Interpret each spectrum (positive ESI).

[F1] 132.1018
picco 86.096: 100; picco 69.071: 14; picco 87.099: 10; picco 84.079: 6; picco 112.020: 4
Likely Isoleucine, CCC(C)C(N)C(=O)O or a close isomer (C6H13NO2, [M+H]+). Class: Carboxylic acids and derivatives. Eluted at 0.3 min.
Candidates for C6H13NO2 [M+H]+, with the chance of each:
  0.82 Isoleucine, CCC(C)C(N)C(=O)O
  0.18 not listed
Peaks:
  69.071: C5H9+ (CH5NO2 lost)
  86.096: C5H12N+ (CH2O2 lost)

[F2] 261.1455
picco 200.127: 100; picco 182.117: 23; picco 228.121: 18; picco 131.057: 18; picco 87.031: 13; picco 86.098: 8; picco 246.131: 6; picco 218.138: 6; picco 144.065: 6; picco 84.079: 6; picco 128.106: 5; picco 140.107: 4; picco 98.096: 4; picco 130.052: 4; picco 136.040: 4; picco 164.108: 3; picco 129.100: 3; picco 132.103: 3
Ion formula probably C11H21N2O5+. Eluted at 0.4 min.
Peaks:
  128.106: C7H14NO+ (C4H7NO4 lost)
  144.065: C6H10NO3+ (C5H11NO2 lost)
  182.117: C10H16NO2+ (CH5NO3 lost)
  200.127: C10H18NO3+ (CH3NO2 lost)
  218.138: C10H20NO4+ (HNCO lost)

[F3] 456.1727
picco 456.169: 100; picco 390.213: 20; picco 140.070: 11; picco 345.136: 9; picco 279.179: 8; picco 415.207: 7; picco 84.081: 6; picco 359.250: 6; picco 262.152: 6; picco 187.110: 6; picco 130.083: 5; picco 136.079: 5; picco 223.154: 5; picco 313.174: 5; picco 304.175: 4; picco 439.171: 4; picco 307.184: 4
C17H31N5NaO4S2+; most likely C17H31N5O4S2 as [M+Na]+. No structure assigned. Another ion of the same compound would help confirm this. Eluted at 0.5 min.
Peaks:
  84.081: C5H10N+
  136.079: C5H14NOS+
  140.070: C7H10NO2+
  262.152: C12H21N3NaO2+ (C5H10N2O2S2 lost)
  279.179: C12H24N4NaO2+ (C5H7NO2S2 lost)
  313.174: C14H30N2NaS2+ (C3HN3O4 lost)
  456.169: C17H31N5NaO4S2+ precursor

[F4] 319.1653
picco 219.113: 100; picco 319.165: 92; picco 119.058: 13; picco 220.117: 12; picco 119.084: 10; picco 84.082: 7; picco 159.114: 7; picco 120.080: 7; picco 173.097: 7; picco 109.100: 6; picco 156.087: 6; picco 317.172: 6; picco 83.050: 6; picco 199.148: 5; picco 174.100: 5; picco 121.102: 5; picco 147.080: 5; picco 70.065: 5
Ion formula probably C17H23N2O4+. A better scan would help confirm this. Eluted at 2.6 min.
Peaks:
  70.065: C4H8N+
  83.050: C5H7O+
  120.080: C8H10N+ (C9H13NO4 lost)
  121.102: C9H13+ (C8H10N2O4 lost)
  147.080: C10H11O+ (C7H12N2O3 lost)
  173.097: C12H13O+ (C5H10N2O3 lost)
  199.148: C15H19+ (C2H4N2O4 lost)
  219.113: C12H15N2O2+ (C5H8O2 lost)
  319.165: C17H23N2O4+ precursor

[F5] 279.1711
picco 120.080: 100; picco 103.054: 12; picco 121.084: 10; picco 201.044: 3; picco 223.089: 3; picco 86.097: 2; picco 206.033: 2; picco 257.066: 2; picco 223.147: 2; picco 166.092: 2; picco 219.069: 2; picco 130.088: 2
Likely H-Ile-Phe, CCC(C)C(N)C(=O)NC(Cc1ccccc1)C(=O)O or a close isomer (C15H22N2O3, [M+H]+). Class: Carboxylic acids and derivatives. A better scan would help confirm this. Eluted at 3.0 min.
Candidates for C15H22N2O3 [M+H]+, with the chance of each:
  0.11 H-Phe-Leu-OH, CC(C)CC(NC(=O)C(N)Cc1ccccc1)C(=O)O
  0.04 H-Ile-Phe, CCC(C)C(N)C(=O)NC(Cc1ccccc1)C(=O)O
  0.04 Phenylalanylisoleucine, CCC(C)C(NC(=O)C(N)Cc1ccccc1)C(=O)O
  0.81 not listed
Peaks:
  103.054: C8H7+ (C7H16N2O3 lost)
  120.080: C8H10N+ (C7H13NO3 lost)

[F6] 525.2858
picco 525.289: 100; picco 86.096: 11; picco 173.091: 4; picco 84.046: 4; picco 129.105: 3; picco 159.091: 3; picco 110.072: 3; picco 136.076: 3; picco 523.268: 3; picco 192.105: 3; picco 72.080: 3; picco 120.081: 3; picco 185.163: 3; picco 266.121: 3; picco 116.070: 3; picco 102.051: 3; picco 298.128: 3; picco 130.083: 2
Low-mass fragments fit 159.091 C10H11N2+, 136.076 C8H10NO+, 120.081 C8H10N+, 116.070 C5H10NO2+, 86.096 C5H12N+. Often a marker: 159.091 (tryptophan immonium), 136.076 (tyrosine immonium), 120.081 (phenylalanine immonium); isomers are possible. Eluted at 3.2 min.

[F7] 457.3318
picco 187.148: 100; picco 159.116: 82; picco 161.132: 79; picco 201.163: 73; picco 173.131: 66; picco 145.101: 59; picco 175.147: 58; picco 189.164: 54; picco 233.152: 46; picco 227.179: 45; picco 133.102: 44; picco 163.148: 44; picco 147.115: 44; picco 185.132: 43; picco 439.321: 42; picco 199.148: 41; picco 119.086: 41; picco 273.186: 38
C29H45O4+; most likely C29H44O4 as [M+H]+. No structure assigned. Eluted at 5.2 min.
Candidates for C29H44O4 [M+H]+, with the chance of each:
  0.12 30-Norhederagenin, C=C1CCC2(C(=O)O)CCC3(C)C(=CCC4C5(C)CCC(O)C(C)(CO)C5CCC43C)C2C1
  0.04 CC1CCCC2(C(=O)O)CCC3(C)C(=CCC4C5(C)CC(O)C(=O)C(C)(C)C5CCC43C)C12
  0.84 not listed
Peaks:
  119.086: C9H11+
  145.101: C11H13+
  159.116: C12H15+
  161.132: C12H17+
  163.148: C12H19+
  173.131: C13H17+
  175.147: C13H19+
  185.132: C14H17+
  187.148: C14H19+
  189.164: C14H21+
  199.148: C15H19+
  201.163: C15H21+
  227.179: C17H23+
  233.152: C15H21O2+
  439.321: C29H43O3+ (H2O lost)

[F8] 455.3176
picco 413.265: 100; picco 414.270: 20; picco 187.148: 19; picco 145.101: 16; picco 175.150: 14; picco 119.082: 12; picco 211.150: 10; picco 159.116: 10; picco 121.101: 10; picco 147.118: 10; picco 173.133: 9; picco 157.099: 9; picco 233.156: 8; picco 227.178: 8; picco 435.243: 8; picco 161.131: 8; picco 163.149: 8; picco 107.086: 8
Ion formula probably C29H43O4+. A better scan would help confirm this. Eluted at 5.6 min.

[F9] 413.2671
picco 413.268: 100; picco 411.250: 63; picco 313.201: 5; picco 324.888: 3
Ion formula probably C24H38NaO4+. Eluted at 5.7 min.

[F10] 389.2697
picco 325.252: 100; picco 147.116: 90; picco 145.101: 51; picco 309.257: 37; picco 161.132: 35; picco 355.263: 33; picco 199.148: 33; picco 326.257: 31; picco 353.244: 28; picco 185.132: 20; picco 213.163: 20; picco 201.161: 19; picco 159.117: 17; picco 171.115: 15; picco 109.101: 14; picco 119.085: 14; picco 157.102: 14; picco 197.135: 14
[M+H]+ of C24H36O4; best candidate, uncertain: 3,12-Diketocholanic acid, CC(CCC(=O)O)C1CCC2C3CCC4CC(=O)CCC4(C)C3CC(=O)C12C. Eluted at 5.7 min.
Candidates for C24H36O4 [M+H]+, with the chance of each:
  0.65 3,12-Diketocholanic acid, CC(CCC(=O)O)C1CCC2C3CCC4CC(=O)CCC4(C)C3CC(=O)C12C
  0.03 7,12-Dioxo-5beta-cholan-24-oic acid, CC(CCC(=O)O)C1CCC2C3C(=O)CC4CCCCC4(C)C3CC(=O)C12C
  0.32 not listed
Peaks:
  109.101: C8H13+
  119.085: C9H11+
  145.101: C11H13+
  147.116: C11H15+
  159.117: C12H15+
  161.132: C12H17+
  185.132: C14H17+
  199.148: C15H19+ (C9H18O4 lost)
  213.163: C16H21+ (C8H16O4 lost)
  309.257: C23H33+ (CH4O4 lost)
  325.252: C23H33O+ (CH2O2 + H2O lost)

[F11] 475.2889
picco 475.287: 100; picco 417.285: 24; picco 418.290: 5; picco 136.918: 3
[M+Na]+ of C22H44O9; best candidate, uncertain: CCCCCCCCOCCOCCOCCOCCOCCOCCOCC(=O)O. A better scan would help confirm this. Eluted at 5.8 min.
Candidates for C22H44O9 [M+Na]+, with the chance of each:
  0.57 CCCCCCCCOCCOCCOCCOCCOCCOCCOCC(=O)O
  0.43 not listed
Peaks:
  417.285: C22H41O7+ (H3NaO2 lost)
  475.287: C22H44NaO9+ precursor

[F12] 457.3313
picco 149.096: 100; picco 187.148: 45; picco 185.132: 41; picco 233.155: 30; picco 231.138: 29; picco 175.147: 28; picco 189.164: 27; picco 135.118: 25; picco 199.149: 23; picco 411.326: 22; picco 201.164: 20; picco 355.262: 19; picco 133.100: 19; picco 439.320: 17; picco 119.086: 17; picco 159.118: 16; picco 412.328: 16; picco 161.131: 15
C29H45O4+; most likely C29H44O4 as [M+H]+. No structure assigned. Eluted at 6.3 min.
Candidates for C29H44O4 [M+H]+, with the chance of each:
  0.11 30-Norhederagenin, C=C1CCC2(C(=O)O)CCC3(C)C(=CCC4C5(C)CCC(O)C(C)(CO)C5CCC43C)C2C1
  0.04 CC(C)=CCCC1=C2C(CC3(C)C2CC(O)C2C4(C)CCC(O)C(C)C4CCC23C)OC1=O
  0.85 not listed
Peaks:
  133.100: C10H13+
  149.096: C10H13O+
  161.131: C12H17+
  175.147: C13H19+
  185.132: C14H17+
  187.148: C14H19+
  189.164: C14H21+
  201.164: C15H21+
  231.138: C15H19O2+
  355.262: C24H35O2+ (C5H10O2 lost)
  411.326: C28H43O2+ (CH2O2 lost)
  439.320: C29H43O3+ (H2O lost)

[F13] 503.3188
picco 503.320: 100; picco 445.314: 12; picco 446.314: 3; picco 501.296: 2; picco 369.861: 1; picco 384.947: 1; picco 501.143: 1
C24H48NaO9+; most likely C24H48O9 as [M+Na]+. No structure assigned. A better scan would help confirm this. Eluted at 6.6 min.
Candidates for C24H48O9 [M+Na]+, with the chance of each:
  0.33 CCCCCCCCCCOCCOCCOCCOCCOCCOCCOCC(=O)O
  0.67 not listed

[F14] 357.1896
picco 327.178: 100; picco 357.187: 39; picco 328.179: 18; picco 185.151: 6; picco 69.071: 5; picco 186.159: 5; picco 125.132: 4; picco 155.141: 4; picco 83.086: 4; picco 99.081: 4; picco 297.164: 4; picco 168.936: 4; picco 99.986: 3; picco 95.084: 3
Mass differences fit CH2O to 327.178. Formula candidates: C22H29O2S+ 0.08. Eluted at 6.6 min.

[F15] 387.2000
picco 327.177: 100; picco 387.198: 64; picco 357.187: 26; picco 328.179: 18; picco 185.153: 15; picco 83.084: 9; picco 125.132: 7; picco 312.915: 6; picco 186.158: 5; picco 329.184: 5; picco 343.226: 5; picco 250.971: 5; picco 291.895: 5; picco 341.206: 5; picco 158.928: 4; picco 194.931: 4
Mass differences fit CH2O to 357.187, C2H4O2 to 327.177. Low-mass fragments fit 125.132 C9H17+. Eluted at 6.7 min.

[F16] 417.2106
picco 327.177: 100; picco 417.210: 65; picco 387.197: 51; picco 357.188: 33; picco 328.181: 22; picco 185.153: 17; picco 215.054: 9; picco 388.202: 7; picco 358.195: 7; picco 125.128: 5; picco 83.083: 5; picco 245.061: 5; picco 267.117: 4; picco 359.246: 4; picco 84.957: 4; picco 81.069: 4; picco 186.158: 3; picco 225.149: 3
Mass differences fit C2H4O2 to 357.188. Formula candidates: C24H33O4S+ 0.14. Eluted at 6.7 min.

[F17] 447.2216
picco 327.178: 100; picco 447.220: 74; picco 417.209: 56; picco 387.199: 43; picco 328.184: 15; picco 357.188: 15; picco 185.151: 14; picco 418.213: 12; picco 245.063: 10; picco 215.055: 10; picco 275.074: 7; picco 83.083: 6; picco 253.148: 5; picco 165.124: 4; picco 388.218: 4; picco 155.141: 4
Mass differences fit CH2O to 417.209, C2H4O2 to 387.199. Eluted at 6.7 min.

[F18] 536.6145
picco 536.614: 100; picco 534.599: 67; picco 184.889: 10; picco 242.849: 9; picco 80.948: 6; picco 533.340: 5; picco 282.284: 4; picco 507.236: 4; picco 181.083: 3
Likely inorganic or metal-containing ion. Eluted at 9.1 min.

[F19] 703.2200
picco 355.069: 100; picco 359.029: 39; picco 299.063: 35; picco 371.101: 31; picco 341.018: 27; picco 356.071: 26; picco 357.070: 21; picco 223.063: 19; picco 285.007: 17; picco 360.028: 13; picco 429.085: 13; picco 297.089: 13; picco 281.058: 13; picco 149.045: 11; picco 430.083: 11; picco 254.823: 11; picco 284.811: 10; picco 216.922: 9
Likely siloxane background ion. Eluted at 9.5 min.

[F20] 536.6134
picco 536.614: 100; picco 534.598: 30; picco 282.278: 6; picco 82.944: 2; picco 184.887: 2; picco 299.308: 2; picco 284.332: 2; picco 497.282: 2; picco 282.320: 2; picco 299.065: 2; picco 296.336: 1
Ion formula probably C37H78N+. Eluted at 9.9 min.

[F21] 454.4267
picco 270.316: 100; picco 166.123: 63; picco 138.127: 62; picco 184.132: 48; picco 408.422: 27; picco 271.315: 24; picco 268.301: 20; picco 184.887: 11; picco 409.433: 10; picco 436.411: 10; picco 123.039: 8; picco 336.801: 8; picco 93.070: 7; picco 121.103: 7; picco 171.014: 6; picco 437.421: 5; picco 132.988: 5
Low-mass fragments fit 138.127 C9H16N+, 93.070 C7H9+. Eluted at 10.0 min.

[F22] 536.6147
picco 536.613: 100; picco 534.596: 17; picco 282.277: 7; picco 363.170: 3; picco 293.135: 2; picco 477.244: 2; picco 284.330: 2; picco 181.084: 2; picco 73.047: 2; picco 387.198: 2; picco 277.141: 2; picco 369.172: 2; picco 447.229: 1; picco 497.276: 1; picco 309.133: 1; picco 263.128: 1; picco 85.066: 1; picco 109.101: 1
Ion formula probably C37H78N+. A better scan would help confirm this. Eluted at 10.5 min.

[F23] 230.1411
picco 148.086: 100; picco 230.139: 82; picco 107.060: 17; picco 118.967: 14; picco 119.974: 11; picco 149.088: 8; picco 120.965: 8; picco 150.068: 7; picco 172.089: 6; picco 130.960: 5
Ion formula probably C12H16N5+. Eluted at 10.7 min.
Peaks:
  107.060: C6H7N2+ (C6H9N3 lost)
  148.086: C8H10N3+ (C4H6N2 lost)
  230.139: C12H16N5+ precursor

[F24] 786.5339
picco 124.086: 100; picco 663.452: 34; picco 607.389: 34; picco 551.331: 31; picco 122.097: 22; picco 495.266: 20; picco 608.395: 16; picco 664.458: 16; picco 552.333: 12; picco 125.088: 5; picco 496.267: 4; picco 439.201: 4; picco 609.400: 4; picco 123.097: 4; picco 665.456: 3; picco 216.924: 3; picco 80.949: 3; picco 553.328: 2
Low-mass fragments fit 124.086 C6H10N3+, 122.097 C8H12N+. Eluted at 11.3 min.

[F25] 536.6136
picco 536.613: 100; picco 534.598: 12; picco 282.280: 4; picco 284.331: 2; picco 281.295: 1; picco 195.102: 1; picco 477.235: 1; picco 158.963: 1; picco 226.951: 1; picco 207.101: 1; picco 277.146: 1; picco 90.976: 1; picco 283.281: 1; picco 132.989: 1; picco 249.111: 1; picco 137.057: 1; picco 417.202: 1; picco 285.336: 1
Ion formula probably C37H78N+. Eluted at 11.6 min.

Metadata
Species: Mus musculus
Mass spectrometer: maXis
Treatment: control virus (no DREADD) with C21
Material: cecal contents
Genotype: TH-Cre
Time: day 10 final
Repository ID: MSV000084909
